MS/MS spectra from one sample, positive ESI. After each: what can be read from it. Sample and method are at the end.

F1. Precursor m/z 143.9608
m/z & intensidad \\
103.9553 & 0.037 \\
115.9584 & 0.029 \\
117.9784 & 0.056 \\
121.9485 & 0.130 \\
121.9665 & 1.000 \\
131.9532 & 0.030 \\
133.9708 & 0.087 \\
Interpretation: Reads as inorganic or metal-containing ion. Elutes at 614 s.

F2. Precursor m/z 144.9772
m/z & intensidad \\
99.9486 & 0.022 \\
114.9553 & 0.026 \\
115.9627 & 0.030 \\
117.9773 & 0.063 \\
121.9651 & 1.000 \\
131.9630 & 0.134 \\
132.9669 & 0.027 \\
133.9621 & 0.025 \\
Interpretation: Reads as inorganic or metal-containing ion. Elutes at 615 s.

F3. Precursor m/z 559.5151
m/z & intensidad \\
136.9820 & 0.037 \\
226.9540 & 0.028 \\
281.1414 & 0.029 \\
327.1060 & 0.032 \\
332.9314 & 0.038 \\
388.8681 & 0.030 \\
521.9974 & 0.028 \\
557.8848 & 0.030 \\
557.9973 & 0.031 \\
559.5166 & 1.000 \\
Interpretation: Best ion formula, uncertain: C34H68N2NaO2+. Another ion of the same compound would help confirm this. Elutes at 617 s.

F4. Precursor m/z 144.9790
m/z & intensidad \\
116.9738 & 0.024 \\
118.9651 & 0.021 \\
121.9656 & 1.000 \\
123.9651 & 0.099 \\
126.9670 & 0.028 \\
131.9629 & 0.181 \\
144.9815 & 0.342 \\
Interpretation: Reads as inorganic or metal-containing ion. Elutes at 621 s.

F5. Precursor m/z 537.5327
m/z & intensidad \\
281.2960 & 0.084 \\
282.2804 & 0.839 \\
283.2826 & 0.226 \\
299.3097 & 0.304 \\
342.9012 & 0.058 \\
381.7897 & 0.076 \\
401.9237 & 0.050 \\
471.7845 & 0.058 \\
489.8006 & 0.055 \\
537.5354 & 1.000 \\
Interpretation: Best ion formula, uncertain: C34H69N2O2+. A better scan would help confirm this. Elutes at 623 s.

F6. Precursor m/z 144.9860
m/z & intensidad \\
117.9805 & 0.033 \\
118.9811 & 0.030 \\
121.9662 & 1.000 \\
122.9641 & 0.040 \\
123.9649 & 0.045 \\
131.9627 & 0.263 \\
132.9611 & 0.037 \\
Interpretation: Reads as inorganic or metal-containing ion. A better scan would help confirm this. Elutes at 624 s.

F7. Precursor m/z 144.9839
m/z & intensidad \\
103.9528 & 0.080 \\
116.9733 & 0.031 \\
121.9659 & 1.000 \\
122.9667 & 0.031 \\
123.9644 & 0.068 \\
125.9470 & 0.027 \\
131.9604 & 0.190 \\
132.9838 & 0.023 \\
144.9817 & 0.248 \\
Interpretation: Reads as inorganic or metal-containing ion. Elutes at 626 s.

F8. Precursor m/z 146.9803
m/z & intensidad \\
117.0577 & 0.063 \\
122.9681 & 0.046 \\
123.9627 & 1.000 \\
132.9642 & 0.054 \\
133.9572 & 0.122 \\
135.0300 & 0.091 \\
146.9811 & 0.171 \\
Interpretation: Reads as inorganic or metal-containing ion. Elutes at 629 s.

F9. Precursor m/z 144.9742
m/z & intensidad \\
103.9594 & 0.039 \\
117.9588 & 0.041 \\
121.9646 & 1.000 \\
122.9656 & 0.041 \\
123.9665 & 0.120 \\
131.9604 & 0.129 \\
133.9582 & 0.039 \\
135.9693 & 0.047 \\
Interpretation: Reads as inorganic or metal-containing ion. Elutes at 630 s.
